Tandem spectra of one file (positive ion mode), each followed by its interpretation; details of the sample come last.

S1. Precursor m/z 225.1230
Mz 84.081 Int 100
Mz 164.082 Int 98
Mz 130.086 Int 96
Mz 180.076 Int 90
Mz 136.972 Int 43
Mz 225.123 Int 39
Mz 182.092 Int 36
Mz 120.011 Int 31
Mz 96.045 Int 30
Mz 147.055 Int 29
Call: Tentative composition C11H17N2O3+. It comes off at 9.5 min. Collision energy 30.

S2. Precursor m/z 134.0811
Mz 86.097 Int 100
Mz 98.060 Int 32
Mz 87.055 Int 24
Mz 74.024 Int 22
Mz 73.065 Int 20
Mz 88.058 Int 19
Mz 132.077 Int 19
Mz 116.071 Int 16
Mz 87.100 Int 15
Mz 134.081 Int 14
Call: Likely formula C5H11NO3 ([M+H]+, ion C5H12NO3+). It comes off at 9.5 min. Collision energy 30.

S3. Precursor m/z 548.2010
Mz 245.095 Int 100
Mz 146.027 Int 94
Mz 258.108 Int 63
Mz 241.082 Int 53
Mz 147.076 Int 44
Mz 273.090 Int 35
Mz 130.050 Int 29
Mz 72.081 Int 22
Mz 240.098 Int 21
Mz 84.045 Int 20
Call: Tentative composition C21H34N5O10S+. It comes off at 9.4 min. Collision energy 30.
Peak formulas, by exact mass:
  258.108 = C10H16N3O5+
  241.082 = C10H13N2O5+
  240.098 = C10H14N3O4+
  147.076 = C5H11N2O3+
  146.027 = C5H8NO2S+
  130.050 = C5H8NO3+
  84.045 = C4H6NO+
  72.081 = C4H10N+

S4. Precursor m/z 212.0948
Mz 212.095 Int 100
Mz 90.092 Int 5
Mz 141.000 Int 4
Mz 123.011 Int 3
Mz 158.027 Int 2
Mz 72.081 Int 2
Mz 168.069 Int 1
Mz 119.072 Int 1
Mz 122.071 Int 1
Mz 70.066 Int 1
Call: Tentative composition C7H18NO4S+. It comes off at 9.5 min. Collision energy 30.
Peak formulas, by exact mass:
  212.095 = C7H18NO4S+ (precursor)
  168.069 = C5H14NO3S+
  123.011 = C3H7O3S+
  90.092 = C4H12NO+
  72.081 = C4H10N+
  70.066 = C4H8N+
Structure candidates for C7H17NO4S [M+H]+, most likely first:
  C[N+](C)(CCO)CCCS(=O)(=O)[O-]: 28%
  CCN(CCO)CCCS(=O)(=O)O (in silico): 3%
  not listed: 69%

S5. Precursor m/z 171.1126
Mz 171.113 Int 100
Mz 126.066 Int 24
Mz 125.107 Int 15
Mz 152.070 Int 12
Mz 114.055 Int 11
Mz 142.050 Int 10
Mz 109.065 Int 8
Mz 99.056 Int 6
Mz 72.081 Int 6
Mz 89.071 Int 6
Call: Likely formula C8H14N2O2 ([M+H]+, ion C8H15N2O2+). It comes off at 9.6 min. Collision energy 30.
Peak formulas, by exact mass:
  171.113 = C8H15N2O2+ (precursor)
  125.107 = C7H13N2+
  114.055 = C5H8NO2+
  109.065 = C7H9O+
  99.056 = C4H7N2O+
  89.071 = C3H9N2O+
  72.081 = C4H10N+
Structure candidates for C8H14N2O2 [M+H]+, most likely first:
  2-methyl-5-propan-2-yl-2,5-dihydropyrazine-3,6-diol, CC1N=C(O)C(C(C)C)N=C1O: 10%
  not listed: 90%

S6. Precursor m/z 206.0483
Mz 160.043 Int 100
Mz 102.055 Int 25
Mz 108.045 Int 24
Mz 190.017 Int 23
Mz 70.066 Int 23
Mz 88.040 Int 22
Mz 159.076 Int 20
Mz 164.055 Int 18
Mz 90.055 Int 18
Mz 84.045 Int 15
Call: Likely formula C7H11NO4S ([M+H]+, ion C7H12NO4S+). Likely class: Carboxylic acids and derivatives. It comes off at 9.4 min. Collision energy 30.
Peak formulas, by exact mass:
  190.017 = C6H8NO4S+
  160.043 = C6H10NO2S+
  108.045 = C6H6NO+
  102.055 = C4H8NO2+
  90.055 = C3H8NO2+
  88.040 = C3H6NO2+
  84.045 = C4H6NO+
  70.066 = C4H8N+

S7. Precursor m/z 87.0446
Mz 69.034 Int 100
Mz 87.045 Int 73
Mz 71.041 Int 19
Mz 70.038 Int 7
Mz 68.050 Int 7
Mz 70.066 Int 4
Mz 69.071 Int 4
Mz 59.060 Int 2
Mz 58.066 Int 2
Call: Losses from the precursor: H2O to 69.034. By mass alone: 69.034 C4H5O+. It comes off at 9.4 min. Collision energy 30.

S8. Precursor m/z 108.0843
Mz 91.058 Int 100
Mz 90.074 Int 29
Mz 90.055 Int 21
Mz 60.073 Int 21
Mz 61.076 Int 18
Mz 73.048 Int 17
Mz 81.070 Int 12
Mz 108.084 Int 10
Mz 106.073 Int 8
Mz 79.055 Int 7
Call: Losses from the precursor: NH3 to 91.058, H2O to 90.074, H2O + NH3 to 73.048. It comes off at 9.2 min. Collision energy 30.

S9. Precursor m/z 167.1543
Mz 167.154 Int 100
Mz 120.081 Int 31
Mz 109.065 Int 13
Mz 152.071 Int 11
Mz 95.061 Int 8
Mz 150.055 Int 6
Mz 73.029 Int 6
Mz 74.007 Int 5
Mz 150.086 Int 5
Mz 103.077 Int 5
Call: Tentative composition C10H19N2+. This spectrum alone may not be enough to confirm it. It comes off at 9.3 min. Collision energy 30.

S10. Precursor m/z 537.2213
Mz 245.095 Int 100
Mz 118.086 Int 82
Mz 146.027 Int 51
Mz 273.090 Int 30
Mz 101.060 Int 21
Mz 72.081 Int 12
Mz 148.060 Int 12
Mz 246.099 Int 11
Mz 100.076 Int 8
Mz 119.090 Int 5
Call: By mass alone: 118.086 C5H12NO2+, 101.060 C5H9O2+, 100.076 C5H10NO+, 72.081 C4H10N+. Candidate ion formulas, none certain: C21H37N4O10S+, score 0.12. It comes off at 9.4 min. Collision energy 30.

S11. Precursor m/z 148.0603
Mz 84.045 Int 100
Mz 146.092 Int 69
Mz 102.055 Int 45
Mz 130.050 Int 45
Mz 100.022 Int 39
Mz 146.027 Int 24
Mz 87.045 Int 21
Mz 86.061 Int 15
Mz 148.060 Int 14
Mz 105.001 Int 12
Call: Likely formula C5H9NO4 ([M+H]+, ion C5H10NO4+). It comes off at 9.5 min. Collision energy 30.
Peak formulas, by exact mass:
  148.060 = C5H10NO4+ (precursor)
  130.050 = C5H8NO3+
  102.055 = C4H8NO2+
  87.045 = C4H7O2+
  86.061 = C4H8NO+
  84.045 = C4H6NO+
Structure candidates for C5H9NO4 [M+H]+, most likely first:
  glutamic acid, NC(CCC(=O)O)C(=O)O: 21%
  4-Hydroxyglutamate semialdehyde, NC(CC(O)C=O)C(=O)O: 12%
  O=C(O)C1NCC(O)C1O: 4%
  not listed: 63%

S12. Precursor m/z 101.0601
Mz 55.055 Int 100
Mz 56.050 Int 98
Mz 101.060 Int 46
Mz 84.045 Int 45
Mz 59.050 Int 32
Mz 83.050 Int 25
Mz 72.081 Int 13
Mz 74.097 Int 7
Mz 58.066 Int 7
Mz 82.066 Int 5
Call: Losses from the precursor: H2O to 83.050, C2H2O to 59.050, CH2O2 to 55.055. By mass alone: 83.050 C5H7O+. It comes off at 9.3 min. Collision energy 30.

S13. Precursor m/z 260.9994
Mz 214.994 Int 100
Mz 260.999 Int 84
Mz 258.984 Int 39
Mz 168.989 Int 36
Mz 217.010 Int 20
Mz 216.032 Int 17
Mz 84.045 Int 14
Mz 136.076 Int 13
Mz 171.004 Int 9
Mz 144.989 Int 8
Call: Losses from the precursor: CO2 to 217.010, CH2O2 to 214.994. Candidate ion formulas, none certain: C8H9N2O4S2+, score 0.80. If right, neutral C8H8N2O4S2, [M+H]+. If C8H9N2O4S2+: assigned ions: 217.010 C7H9N2O2S2+, 214.994 C7H7N2O2S2+, 171.004 C6H7N2S2+, 168.989 C6H5N2S2+, 144.989 C4H5N2S2+, 84.045 C4H6NO+. It comes off at 9.5 min. Collision energy 30.

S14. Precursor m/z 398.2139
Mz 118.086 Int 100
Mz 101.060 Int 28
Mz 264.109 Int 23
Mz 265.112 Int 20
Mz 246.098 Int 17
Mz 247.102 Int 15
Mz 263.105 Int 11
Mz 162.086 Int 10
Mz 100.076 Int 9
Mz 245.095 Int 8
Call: By mass alone: 118.086 C5H12NO2+, 101.060 C5H9O2+, 100.076 C5H10NO+. It comes off at 9.6 min. Collision energy 30.

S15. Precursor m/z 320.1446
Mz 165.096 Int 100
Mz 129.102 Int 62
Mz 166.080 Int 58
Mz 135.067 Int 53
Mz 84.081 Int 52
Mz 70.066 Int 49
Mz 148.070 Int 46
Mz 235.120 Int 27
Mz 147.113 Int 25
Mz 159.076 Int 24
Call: Tentative composition C12H22N3O7+. This ion alone may not settle the call. It comes off at 9.7 min. Collision energy 30.

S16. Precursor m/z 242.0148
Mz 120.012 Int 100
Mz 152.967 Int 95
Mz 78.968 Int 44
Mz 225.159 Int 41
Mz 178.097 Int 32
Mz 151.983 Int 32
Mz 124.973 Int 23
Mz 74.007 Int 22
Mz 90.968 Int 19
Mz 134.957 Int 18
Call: [M+H]+ of C6H11NO5S2; a weak lead is 3-Mercaptolactate-cysteine disulfide, NC(CSSCC(O)C(=O)O)C(=O)O or something close to it. Likely class: Carboxylic acids and derivatives. It comes off at 9.3 min. Collision energy 30.
Peak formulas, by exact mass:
  152.967 = C3H5O3S2+
  151.983 = C3H6NO2S2+
  134.957 = C3H3O2S2+
  124.973 = C2H5O2S2+
  120.012 = C3H6NO2S+
  90.968 = C2H3S2+
  78.968 = CH3S2+
  74.007 = C2H4NS+
Structure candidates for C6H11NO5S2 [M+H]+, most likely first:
  3-Mercaptolactate-cysteine disulfide, NC(CSSCC(O)C(=O)O)C(=O)O: 32%
  not listed: 68%

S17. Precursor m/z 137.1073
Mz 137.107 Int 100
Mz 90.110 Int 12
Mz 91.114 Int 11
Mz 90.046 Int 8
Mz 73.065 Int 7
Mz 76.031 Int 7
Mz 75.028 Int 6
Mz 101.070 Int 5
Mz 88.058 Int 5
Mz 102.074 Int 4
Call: Not annotated. It comes off at 9.5 min. Collision energy 30.

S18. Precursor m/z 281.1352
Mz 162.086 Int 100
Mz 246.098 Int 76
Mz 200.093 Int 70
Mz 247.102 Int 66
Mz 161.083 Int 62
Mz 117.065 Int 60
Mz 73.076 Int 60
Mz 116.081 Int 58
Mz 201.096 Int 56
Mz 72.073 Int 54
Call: Losses from the precursor: H2O + NH3 to 246.098. By mass alone: 73.076 C3H9N2+. It comes off at 9.6 min. Collision energy 30.

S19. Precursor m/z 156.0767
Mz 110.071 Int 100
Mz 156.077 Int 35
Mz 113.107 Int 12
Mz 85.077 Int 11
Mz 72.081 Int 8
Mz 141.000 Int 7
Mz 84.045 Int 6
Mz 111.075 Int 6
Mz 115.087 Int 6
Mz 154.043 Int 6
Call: Likely histidine, NC(Cc1c[nH]cn1)C(=O)O (C6H9N3O2, [M+H]+). Likely class: Carboxylic acids and derivatives. It comes off at 9.3 min. Collision energy 30.
Peak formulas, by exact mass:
  156.077 = C6H10N3O2+ (precursor)
  110.071 = C5H8N3+ histidine immonium
  85.077 = C4H9N2+
  84.045 = C4H6NO+
  72.081 = C4H10N+
Structure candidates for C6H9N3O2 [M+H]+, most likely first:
  histidine, NC(Cc1c[nH]cn1)C(=O)O: 85%
  not listed: 15%

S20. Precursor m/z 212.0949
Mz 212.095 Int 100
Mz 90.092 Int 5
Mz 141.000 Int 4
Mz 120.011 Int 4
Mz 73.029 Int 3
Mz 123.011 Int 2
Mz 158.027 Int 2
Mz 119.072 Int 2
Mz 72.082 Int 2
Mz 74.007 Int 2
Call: Ion formula C7H18NO4S+; adduct and structure open. It comes off at 9.3 min. Collision energy 30.

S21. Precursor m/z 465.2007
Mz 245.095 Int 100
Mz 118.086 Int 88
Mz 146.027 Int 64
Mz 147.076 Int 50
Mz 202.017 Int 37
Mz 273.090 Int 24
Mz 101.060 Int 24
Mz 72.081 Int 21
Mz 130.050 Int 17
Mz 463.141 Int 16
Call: By mass alone: 147.076 C5H11N2O3+, 130.050 C5H8NO3+, 118.086 C5H12NO2+, 101.060 C5H9O2+, 72.081 C4H10N+. Candidate ion formulas, none certain: C18H33N4O8S+, score 0.11. It comes off at 9.6 min. Collision energy 30.

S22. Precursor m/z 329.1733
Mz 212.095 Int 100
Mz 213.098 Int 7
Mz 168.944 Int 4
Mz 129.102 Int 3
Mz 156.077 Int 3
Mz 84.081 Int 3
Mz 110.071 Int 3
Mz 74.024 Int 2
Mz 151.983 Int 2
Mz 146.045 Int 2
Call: Candidate ion formulas, none certain: C14H26N4O3P+, score 0.30. It comes off at 9.6 min. Collision energy 30.

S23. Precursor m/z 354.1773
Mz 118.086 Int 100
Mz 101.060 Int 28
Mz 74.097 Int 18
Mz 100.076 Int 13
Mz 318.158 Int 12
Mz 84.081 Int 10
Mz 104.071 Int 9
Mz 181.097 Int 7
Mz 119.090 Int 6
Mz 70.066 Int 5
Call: By mass alone: 118.086 C5H12NO2+, 104.071 C4H10NO2+, 101.060 C5H9O2+, 100.076 C5H10NO+, 84.081 C5H10N+, 74.097 C4H12N+, 70.066 C4H8N+. It comes off at 9.6 min. Collision energy 30.

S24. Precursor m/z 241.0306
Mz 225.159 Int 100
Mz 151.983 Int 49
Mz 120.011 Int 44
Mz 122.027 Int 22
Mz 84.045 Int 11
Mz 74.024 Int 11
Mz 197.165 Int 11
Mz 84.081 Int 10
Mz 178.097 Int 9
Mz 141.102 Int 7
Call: Ion formula C6H13N2O4S2+; adduct and structure open. It comes off at 9.6 min. Collision energy 30.
Peak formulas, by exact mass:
  151.983 = C3H6NO2S2+
  122.027 = C3H8NO2S+
  120.011 = C3H6NO2S+
  84.081 = C5H10N+
  84.045 = C4H6NO+
  74.024 = C2H4NO2+

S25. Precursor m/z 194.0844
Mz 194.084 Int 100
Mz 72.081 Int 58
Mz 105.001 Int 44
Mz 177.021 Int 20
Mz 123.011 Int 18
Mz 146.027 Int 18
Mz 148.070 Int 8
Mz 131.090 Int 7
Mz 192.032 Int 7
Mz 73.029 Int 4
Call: Tentative composition C7H16NO3S+. This ion alone may not settle the call. It comes off at 9.5 min. Collision energy 30.
Peak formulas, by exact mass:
  194.084 = C7H16NO3S+ (precursor)
  146.027 = C5H8NO2S+
  123.011 = C3H7O3S+
  105.001 = C3H5O2S+
  73.029 = C3H5O2+
  72.081 = C4H10N+

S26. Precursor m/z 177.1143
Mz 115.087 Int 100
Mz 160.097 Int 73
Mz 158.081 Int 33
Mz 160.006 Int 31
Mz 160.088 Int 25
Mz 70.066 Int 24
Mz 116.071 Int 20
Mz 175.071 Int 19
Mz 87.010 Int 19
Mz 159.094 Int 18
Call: Losses from the precursor: NH3 to 160.088. By mass alone: 70.066 C4H8N+. It comes off at 9.2 min. Collision energy 30.

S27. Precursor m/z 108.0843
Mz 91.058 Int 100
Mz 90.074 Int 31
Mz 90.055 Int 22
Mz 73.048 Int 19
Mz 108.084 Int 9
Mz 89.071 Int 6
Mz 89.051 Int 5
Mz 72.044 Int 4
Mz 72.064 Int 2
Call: Losses from the precursor: NH3 to 91.058, H2O to 90.074, H2O + NH3 to 73.048. It comes off at 9.5 min. Collision energy 30.

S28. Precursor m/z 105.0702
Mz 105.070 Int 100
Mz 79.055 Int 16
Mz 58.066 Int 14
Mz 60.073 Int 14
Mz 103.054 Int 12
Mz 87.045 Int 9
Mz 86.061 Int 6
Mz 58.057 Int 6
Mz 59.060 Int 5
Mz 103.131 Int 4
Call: Tentative composition C8H9+. It comes off at 9.2 min. Collision energy 30.

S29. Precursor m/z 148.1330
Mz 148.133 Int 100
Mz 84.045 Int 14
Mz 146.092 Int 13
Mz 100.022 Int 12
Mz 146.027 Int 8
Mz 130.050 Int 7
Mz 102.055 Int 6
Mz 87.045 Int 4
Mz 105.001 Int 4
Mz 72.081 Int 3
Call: Ion formula C7H18NO2+; adduct and structure open. This scan alone may not settle the call. It comes off at 9.5 min. Collision energy 30.

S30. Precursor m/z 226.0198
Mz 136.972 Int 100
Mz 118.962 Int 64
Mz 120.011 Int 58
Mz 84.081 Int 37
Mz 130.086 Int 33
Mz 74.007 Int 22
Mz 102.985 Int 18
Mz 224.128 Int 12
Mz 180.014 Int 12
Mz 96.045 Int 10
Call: Likely formula C6H11NO4S2 ([M+H]+, ion C6H12NO4S2+). This spectrum alone may not be enough to confirm it. It comes off at 9.2 min. Collision energy 30.
Peak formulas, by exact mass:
  180.014 = C5H10NO2S2+
  136.972 = C3H5O2S2+
  130.086 = C6H12NO2+
  120.011 = C3H6NO2S+
  118.962 = C3H3OS2+
  102.985 = C3H3O2S+
  96.045 = C5H6NO+
  84.081 = C5H10N+
  74.007 = C2H4NS+
Structure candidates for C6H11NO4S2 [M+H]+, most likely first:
  2-amino-3-(2-carboxyethyldisulfanyl)propanoic acid, NC(CSSCCC(=O)O)C(=O)O (in silico): 15%
  2-amino-3-(1-carboxyethyldisulfanyl)propanoic acid, CC(SSCC(N)C(=O)O)C(=O)O: 3%
  not listed: 82%

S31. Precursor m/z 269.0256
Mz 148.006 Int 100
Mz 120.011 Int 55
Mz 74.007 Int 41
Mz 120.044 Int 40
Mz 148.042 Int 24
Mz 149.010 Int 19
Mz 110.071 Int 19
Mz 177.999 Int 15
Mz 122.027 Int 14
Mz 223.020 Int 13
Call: Losses from the precursor: CH2O2 to 223.020. It comes off at 9.4 min. Collision energy 30.

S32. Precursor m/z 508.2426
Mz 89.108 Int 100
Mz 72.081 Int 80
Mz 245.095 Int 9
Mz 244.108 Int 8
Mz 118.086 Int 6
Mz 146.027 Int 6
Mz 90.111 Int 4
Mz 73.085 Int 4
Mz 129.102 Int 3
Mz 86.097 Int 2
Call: By mass alone: 118.086 C5H12NO2+, 89.108 C4H13N2+, 72.081 C4H10N+. It comes off at 9.4 min. Collision energy 30.

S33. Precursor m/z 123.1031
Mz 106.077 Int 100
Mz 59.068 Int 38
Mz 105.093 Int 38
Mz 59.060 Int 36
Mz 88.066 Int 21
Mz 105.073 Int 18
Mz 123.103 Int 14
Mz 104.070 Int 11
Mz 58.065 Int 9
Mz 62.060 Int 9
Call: Losses from the precursor: NH3 to 106.077, H2O to 105.093, H2O + NH3 to 88.066. By mass alone: 58.065 C3H8N+. It comes off at 9.6 min. Collision energy 30.

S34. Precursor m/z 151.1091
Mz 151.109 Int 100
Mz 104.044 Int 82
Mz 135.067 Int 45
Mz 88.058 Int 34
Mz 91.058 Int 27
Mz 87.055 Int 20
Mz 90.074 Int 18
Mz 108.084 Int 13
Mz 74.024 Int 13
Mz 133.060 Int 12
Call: Not annotated. It comes off at 9.2 min. Collision energy 30.

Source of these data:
Organism or sample type: Mus musculus gut microbiota
MS platform: Thermo Q Exactive Orbitrap
Run details: method: HILIC positive mode; dose: 4 g/L; treatment: 13C-inulin; material: culture medium of fecal microbiota; time: 24 h; chromatography: HILIC; SeQuant ZIC-HILIC (150 x 2.1mm, 5um)
Title: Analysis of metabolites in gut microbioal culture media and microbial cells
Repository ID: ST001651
